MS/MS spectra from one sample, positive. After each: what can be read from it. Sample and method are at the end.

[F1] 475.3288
ABUNDANT (30-100%): 475.3281 [C25H47O8+ (precursor)]	313.2755 [C19H37O3+]
LESS ABUNDANT (5-30%): 91.0385 [C3H7O3+]	439.3130	127.0408 [C6H7O3+]	314.2731	397.2985 [C23H41O5+ (C2H6O3 lost)]	473.3485	355.2849 [C21H39O4+]	183.0672 [C9H11O4+]	257.2519	103.0384 [C4H7O3+]	239.2387 [C16H31O+]	201.0792	95.0856 [C7H11+]	473.2964	97.0266	165.1756	85.0299 [C4H5O2+]	458.3397
LOW ABUNDANCE (0-5%): 472.3560	149.0970 [C10H13O+]
Tentative composition C25H47O8+. A better scan would help confirm this. Confidence 0.79. RT = 8.2 min

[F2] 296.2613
ABUNDANT (30-100%): 278.2500 [C18H32NO+ (H2O lost)]	296.2599 [C18H34NO2+ (precursor)]
LESS ABUNDANT (5-30%): 279.2518	250.2563	277.2245	246.9935
LOW ABUNDANCE (0-5%): 110.0574	263.1320	152.0092	136.9310	272.1334	95.0856	210.9676	124.1130	149.1360	275.1366	82.0803	152.1053	148.1113	180.1574	228.9835	254.1297
Likely formula C18H33NO2 ([M+H]+, ion C18H34NO2+). A better scan would help confirm this. Confidence 0.75. RT = 8.1 min

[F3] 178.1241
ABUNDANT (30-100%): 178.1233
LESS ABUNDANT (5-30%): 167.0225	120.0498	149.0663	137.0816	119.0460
Tentative composition C11H16NO+. A better scan would help confirm this. RT = 8.0 min

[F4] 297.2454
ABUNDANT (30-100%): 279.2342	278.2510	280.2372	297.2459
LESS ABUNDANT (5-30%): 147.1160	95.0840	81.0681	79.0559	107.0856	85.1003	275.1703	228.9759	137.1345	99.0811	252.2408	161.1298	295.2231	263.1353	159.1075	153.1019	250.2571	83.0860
Tentative composition C18H33O3+. RT = 8.3 min

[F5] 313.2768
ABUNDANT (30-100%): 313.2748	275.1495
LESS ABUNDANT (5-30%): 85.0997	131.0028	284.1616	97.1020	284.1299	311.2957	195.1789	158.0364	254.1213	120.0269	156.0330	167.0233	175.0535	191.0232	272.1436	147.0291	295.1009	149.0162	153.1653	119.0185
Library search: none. Formula: undetermined. Small ions: 153.1653 C11H21+, 97.1020 C7H13+. RT = 8.2 min

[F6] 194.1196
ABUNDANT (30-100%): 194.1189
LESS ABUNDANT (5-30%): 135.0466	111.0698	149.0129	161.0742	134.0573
Composition C11H16NO2+; not identified further. A better scan would help confirm this. RT = 8.1 min

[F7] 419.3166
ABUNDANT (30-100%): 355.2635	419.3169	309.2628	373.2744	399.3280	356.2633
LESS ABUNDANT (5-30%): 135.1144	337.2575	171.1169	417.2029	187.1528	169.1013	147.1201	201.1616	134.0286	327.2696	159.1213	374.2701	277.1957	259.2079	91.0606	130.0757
Tentative composition C26H43O4+. Much of the strong signal is not assigned to this ion. RT = 8.1 min

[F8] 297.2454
ABUNDANT (30-100%): 279.2331 [C18H31O2+ (H2O lost)]
LESS ABUNDANT (5-30%): 280.2410	278.2541	163.1505	261.2239 [C18H29O+ (2 H2O lost)]	297.2464 [C18H33O3+ (precursor)]	295.1928	243.2124 [C18H27+ (3 H2O lost)]	123.0891	83.0838	181.1248	181.1554	167.1469
LOW ABUNDANCE (0-5%): 99.0803 [C6H11O+]	141.1262	276.1711	289.1341	243.1716	276.9553	285.0180	147.1178 [C11H15+]	136.1205
Tentative composition C18H33O3+. Confidence 0.87. RT = 8.3 min

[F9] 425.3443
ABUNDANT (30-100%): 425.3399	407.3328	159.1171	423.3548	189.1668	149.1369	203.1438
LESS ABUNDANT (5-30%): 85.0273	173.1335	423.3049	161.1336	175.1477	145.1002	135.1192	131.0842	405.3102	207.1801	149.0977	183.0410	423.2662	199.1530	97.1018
Tentative composition C29H45O2+. RT = 8.2 min

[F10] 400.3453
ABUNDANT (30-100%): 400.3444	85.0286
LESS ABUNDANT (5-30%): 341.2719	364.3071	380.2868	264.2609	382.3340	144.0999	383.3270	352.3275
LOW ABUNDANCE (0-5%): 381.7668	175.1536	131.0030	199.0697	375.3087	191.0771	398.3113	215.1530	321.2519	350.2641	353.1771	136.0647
Tentative composition C23H46NO4+. RT = 8.0 min

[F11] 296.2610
ABUNDANT (30-100%): 278.2497 [C18H32NO+ (H2O lost)]	296.2609 [C18H34NO2+ (precursor)]
LESS ABUNDANT (5-30%): 263.1290	279.2530	246.9923	285.0067	95.0854 [C7H11+]	152.0196	192.9588	228.9801	250.2574	154.9427	280.2508	280.3023
LOW ABUNDANCE (0-5%): 272.1721	121.1037	191.1505	133.0091	254.1588	263.2355	272.1284	151.1084
Tentative composition C18H34NO2+. Confidence 0.69. RT = 8.1 min

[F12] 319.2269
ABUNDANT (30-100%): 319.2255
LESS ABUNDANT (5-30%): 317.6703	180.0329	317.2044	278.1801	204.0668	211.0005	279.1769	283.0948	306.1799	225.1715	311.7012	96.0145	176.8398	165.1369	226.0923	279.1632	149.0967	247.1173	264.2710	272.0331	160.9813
Tentative composition C20H31O3+. A better scan would help confirm this. Much of the strong signal is not assigned to this ion. RT = 8.2 min

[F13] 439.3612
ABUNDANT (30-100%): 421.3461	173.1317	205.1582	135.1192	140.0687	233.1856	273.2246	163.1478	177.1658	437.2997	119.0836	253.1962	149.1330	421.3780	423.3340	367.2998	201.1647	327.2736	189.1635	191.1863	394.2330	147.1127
Composition C30H47O2+; not identified further. A better scan would help confirm this. RT = 8.0 min

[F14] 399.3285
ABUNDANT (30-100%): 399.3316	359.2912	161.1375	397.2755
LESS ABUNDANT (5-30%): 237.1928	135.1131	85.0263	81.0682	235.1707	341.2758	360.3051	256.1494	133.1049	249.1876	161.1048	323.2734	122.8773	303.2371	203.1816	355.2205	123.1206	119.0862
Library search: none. Formula: undetermined. Small ions: 119.0862 C9H11+. RT = 8.1 min

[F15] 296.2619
ABUNDANT (30-100%): 278.2505 [C18H32NO+ (H2O lost)]	296.2577 [C18H34NO2+ (precursor)]
LESS ABUNDANT (5-30%): 279.2495	110.0607 [C6H8NO+]	250.2552 [C17H32N+ (CH2O2 lost)]	263.1287	136.9318	246.9927
LOW ABUNDANCE (0-5%): 277.2131	83.0825	91.0550	247.0955	280.2523	180.9578	272.1418	80.9481	172.9575	154.9434	263.1679	224.0639	261.2272	228.9799
Tentative composition C18H34NO2+. Confidence 0.53. RT = 8.1 min

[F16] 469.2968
ABUNDANT (30-100%): 155.0115 [C3H8O5P+]	469.2947 [C22H46O8P+ (precursor)]	229.0506
LESS ABUNDANT (5-30%): 173.0233	98.9853 [H4O4P+]	395.2573 [C19H40O6P+ (C3H6O2 lost)]	327.2874	450.3011	467.3143	297.2806 [C19H37O2+]
LOW ABUNDANCE (0-5%): 97.1007 [C7H13+]	119.0854 [C9H11+]	328.2958	83.0882	431.3598	111.1201	313.2754 [C19H37O3+]	467.2408	427.3549	347.1047	161.1341	396.2765
Probably LPG O-16:1, C22H45O8P, as [M+H]+. Confidence 0.90. RT = 8.1 min

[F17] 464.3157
ABUNDANT (30-100%): 464.3162 [C23H47NO6P+ (precursor)]	327.2912 [C20H39O3+]
LESS ABUNDANT (5-30%): 292.3031 [C20H38N+]	310.3172	446.3060 [C23H45NO5P+ (H2O lost)]	155.0107 [C3H8O5P+]	205.1689	450.3012 [C22H45NO6P+ (CH2 lost)]	95.0892	149.0958 [C10H13O+]	429.2588	118.0858 [C5H12NO2+]	293.2899	297.2990	320.6894
LOW ABUNDANCE (0-5%): 426.2756	296.2971 [C19H38NO+]	98.9858 [H4O4P+]	198.0549	121.1022 [C9H13+]	462.2479	311.3138
A weak lead: LPE O-18:2, C23H46NO6P, [M+H]+. A better scan would help confirm this. Confidence 0.69. RT = 8.0 min

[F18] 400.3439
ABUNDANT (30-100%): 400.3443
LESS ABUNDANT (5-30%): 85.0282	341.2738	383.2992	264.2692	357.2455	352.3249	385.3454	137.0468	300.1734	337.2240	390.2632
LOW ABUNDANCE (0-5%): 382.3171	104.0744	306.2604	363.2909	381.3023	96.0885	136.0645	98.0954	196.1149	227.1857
Tentative composition C23H46NO4+. RT = 8.0 min

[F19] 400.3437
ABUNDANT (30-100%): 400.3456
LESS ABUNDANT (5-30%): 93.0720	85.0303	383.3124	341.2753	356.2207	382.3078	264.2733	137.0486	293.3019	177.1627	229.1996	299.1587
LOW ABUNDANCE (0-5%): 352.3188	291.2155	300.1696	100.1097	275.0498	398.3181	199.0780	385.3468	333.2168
Tentative composition C23H46NO4+. RT = 8.0 min

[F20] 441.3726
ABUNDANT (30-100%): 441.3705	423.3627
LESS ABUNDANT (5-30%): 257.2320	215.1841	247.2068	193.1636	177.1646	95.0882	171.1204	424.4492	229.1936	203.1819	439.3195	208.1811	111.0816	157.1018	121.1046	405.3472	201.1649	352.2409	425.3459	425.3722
Composition C30H49O2+; not identified further. RT = 8.2 min

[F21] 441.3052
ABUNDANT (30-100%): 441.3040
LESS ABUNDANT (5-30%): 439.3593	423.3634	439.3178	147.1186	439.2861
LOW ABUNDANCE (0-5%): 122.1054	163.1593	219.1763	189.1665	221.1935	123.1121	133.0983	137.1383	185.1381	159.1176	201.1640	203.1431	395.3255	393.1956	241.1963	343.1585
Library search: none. Formula: undetermined. Small ions: 159.1176 C12H15+, 147.1186 C11H15+. RT = 8.1 min

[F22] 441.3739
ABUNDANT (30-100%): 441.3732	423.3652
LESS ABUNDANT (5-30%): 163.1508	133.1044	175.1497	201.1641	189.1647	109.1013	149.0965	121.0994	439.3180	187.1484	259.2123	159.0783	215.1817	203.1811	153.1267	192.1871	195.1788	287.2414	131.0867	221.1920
Composition C30H49O2+; not identified further. RT = 8.2 min

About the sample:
Species: Mus musculus
Mass spectrometer: maXis
Preparation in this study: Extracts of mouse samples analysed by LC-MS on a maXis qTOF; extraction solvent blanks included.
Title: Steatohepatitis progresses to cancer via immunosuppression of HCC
Tags: HCC, NAFLD, NASH
